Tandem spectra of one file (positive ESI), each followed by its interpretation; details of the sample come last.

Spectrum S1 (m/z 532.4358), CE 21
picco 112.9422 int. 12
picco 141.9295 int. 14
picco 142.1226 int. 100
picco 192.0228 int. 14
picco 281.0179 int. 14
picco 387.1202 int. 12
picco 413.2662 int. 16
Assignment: Ranked ion formulas (unconfirmed): C33H58NO4+ 0.11. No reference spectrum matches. tR 5.7 min.

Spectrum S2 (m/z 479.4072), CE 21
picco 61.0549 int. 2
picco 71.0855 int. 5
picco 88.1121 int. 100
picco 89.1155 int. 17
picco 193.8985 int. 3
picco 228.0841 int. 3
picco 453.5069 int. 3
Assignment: No confident formula. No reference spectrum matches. tR 5.7 min.

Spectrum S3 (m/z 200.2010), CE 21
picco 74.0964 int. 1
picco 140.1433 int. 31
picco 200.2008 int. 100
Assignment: Likely formula C12H25NO ([M+H]+, ion C12H26NO+). tR 5.7 min.
Annotated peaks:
140.1433: C9H18N+ (C3H8O lost)
200.2008: C12H26NO+ (precursor)

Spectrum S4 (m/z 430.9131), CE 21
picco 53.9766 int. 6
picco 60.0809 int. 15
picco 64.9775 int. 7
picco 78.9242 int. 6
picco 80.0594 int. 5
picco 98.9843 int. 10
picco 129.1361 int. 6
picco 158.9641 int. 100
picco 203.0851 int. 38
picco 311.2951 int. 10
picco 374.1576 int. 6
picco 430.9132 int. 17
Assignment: Reads as inorganic or metal-containing ion. The spectrum may be mixed. tR 5.6 min.

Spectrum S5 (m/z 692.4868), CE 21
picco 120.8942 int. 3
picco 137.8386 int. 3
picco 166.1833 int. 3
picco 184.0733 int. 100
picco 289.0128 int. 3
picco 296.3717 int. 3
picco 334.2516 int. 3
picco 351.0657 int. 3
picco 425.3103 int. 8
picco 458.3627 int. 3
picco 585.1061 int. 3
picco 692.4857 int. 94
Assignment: Ion formula probably C36H71NO9P+. A better scan would help confirm this. tR 5.6 min.
Annotated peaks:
184.0733: C5H15NO4P+
692.4857: C36H71NO9P+ (precursor)

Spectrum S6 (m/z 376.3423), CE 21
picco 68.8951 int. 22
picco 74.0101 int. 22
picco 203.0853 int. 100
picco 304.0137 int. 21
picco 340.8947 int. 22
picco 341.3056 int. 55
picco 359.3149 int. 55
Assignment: The ion is C21H46NO4+. tR 5.6 min.

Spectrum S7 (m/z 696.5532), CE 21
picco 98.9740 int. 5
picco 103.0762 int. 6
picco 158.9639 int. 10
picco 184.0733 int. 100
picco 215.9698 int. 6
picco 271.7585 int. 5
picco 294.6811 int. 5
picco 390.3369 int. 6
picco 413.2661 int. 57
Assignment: Ranked ion formulas (unconfirmed): C37H79NO8P+ 0.42. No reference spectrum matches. tR 5.6 min.

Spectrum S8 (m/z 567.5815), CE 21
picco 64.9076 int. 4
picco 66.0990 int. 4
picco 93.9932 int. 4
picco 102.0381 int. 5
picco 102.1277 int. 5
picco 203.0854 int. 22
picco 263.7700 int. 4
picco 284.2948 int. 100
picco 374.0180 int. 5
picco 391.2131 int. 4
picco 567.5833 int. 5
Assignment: Ion formula probably C36H75N2O2+. A better scan would help confirm this. tR 5.6 min.
Annotated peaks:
102.1277: C6H16N+
284.2948: C18H38NO+
567.5833: C36H75N2O2+ (precursor)

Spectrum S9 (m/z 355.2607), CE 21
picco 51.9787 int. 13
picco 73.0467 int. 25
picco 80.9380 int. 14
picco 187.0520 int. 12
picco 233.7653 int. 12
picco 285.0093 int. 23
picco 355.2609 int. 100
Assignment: The ion is C19H40KO3+. This ion alone may not settle the call. tR 5.5 min.

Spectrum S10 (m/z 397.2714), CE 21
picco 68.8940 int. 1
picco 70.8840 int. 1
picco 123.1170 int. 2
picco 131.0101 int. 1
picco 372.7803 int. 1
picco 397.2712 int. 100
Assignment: The ion is C21H42KO4+. This ion alone may not settle the call. tR 5.6 min.

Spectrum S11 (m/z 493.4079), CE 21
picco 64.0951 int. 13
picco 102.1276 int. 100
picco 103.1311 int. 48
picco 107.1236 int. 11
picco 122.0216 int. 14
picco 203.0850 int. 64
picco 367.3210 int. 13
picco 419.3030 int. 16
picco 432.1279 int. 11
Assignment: Ion formula probably C30H54NO4+. What was isolated is the M+1 isotope of that ion. tR 5.6 min.

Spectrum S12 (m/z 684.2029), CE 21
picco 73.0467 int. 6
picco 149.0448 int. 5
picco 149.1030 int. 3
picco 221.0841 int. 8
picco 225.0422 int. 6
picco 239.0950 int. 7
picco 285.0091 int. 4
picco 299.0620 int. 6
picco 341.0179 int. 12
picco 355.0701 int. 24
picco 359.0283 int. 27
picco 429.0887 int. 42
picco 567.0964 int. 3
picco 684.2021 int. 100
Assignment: Reads as siloxane background ion. tR 5.6 min.

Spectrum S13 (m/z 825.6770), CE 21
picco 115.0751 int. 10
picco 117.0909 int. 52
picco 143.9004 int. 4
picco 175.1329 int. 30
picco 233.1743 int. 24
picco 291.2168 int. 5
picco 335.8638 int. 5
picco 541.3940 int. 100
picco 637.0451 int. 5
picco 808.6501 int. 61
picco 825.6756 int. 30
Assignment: Mass differences fit NH3 to 808.6501. No confident formula. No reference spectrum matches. tR 5.7 min.

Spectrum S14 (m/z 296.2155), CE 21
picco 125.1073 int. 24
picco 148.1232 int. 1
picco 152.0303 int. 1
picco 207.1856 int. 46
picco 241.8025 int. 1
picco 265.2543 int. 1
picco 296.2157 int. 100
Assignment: Ranked ion formulas (unconfirmed): C16H30N3S+ 0.77. If C16H30N3S+: fragments: 207.1856 C13H23N2+, 125.1073 C7H13N2+. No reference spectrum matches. tR 5.7 min.

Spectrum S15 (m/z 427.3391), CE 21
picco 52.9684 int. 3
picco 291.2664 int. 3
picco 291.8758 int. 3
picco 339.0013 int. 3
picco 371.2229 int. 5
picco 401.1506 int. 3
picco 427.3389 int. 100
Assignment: Ion formula probably C23H48NaO5+. This ion alone may not settle the call. tR 5.6 min.

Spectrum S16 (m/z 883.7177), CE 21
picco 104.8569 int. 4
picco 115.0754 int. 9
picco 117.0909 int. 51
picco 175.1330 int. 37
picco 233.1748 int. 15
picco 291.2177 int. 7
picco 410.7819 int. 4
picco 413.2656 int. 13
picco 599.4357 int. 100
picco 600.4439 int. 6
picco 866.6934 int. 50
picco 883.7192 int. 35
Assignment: No confident formula. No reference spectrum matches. tR 5.8 min.

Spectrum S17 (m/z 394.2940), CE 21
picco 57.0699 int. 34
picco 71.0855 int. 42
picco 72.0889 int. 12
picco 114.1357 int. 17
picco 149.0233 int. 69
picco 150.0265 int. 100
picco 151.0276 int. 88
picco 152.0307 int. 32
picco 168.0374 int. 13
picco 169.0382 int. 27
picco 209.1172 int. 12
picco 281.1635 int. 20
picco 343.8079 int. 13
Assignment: No confident formula. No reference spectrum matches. tR 5.8 min.

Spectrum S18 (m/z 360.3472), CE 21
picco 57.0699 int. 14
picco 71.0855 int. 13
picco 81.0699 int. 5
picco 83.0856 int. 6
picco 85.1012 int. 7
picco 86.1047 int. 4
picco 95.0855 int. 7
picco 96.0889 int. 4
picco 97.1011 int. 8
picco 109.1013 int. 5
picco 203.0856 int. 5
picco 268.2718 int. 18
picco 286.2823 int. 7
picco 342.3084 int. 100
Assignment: The ion is C21H46NO3+. This ion alone may not settle the call. Some main peaks are unassigned, so the spectrum may be mixed. The spectrum may be mixed. tR 5.7 min.

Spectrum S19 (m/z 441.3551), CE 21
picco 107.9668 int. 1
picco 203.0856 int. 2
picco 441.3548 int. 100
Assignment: The ion is C24H50NaO5+. This ion alone may not settle the call. tR 5.8 min.

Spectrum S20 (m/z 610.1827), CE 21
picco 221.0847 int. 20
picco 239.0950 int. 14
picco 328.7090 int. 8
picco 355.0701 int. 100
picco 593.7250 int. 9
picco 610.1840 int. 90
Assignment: Reads as siloxane background ion. A better scan would help confirm this. tR 5.8 min.

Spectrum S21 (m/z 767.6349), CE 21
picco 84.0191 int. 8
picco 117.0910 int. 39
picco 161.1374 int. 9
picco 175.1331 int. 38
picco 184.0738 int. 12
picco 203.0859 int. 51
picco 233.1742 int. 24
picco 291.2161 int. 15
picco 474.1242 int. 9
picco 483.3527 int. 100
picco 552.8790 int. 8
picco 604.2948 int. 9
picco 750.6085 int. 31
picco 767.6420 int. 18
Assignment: Mass differences fit NH3 to 750.6085. No confident formula. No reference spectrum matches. tR 5.7 min.

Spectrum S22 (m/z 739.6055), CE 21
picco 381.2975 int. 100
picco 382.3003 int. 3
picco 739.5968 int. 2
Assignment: Likely the lipid MG 18:0 (C21H42O4, [2M+Na]+). This ion alone may not settle the call. tR 5.6 min.
Annotated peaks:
381.2975: C21H42NaO4+
739.5968: C42H84NaO8+ (precursor)

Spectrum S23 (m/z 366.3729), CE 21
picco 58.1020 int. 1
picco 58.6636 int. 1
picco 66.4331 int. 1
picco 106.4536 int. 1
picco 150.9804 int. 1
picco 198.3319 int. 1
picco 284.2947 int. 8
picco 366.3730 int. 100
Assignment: The ion is C24H48NO+. A better scan would help confirm this. tR 5.6 min.
Annotated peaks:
284.2947: C18H38NO+ (C6H10 lost)
366.3730: C24H48NO+ (precursor)

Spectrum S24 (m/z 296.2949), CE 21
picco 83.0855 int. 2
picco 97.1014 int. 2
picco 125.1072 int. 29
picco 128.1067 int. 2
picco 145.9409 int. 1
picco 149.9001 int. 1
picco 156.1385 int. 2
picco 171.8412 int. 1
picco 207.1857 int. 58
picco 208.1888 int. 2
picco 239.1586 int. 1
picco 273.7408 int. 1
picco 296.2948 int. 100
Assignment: Ion formula probably C19H38NO+. The call may need more than this one scan. tR 5.7 min.

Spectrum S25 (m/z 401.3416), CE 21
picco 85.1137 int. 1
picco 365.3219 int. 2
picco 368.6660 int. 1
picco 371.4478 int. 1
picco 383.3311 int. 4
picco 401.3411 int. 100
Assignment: The ion is C27H45O2+. tR 5.8 min.

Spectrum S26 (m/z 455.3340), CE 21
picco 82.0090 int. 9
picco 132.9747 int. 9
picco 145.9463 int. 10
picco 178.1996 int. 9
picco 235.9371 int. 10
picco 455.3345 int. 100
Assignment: Ion formula probably C24H48NaO6+. This ion alone may not settle the call. tR 5.6 min.

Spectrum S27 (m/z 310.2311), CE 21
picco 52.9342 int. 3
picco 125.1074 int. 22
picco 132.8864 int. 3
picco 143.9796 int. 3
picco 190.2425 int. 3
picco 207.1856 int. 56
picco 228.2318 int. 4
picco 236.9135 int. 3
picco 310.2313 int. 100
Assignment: Ion formula probably C17H32N3S+. tR 5.6 min.
Annotated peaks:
125.1074: C7H13N2+
207.1856: C13H23N2+
310.2313: C17H32N3S+ (precursor)

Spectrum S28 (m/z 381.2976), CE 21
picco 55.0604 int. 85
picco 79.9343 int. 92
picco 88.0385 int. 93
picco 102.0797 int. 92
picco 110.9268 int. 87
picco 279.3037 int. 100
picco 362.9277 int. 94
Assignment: Ion formula probably C21H42NaO4+. This ion alone may not settle the call. Some main peaks are unassigned, so the spectrum may be mixed. tR 5.6 min.

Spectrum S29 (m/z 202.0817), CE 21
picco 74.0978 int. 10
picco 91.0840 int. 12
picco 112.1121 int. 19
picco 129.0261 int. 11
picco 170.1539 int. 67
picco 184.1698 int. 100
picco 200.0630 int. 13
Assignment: No confident formula. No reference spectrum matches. tR 5.7 min.

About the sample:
Source: Homo sapiens; human cytomegalovirus
Acquired on: Thermo Orbitrap Exploris 240
Preparation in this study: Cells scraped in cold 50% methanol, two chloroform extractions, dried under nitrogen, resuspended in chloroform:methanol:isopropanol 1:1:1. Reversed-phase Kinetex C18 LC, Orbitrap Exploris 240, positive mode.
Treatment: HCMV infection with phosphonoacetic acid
Method: positive mode, reversed phase C18
Dose: 100 ug/mL
Time: 72 hours post infection
Strain: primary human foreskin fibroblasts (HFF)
Material: cultured primary fibroblast cells
Project: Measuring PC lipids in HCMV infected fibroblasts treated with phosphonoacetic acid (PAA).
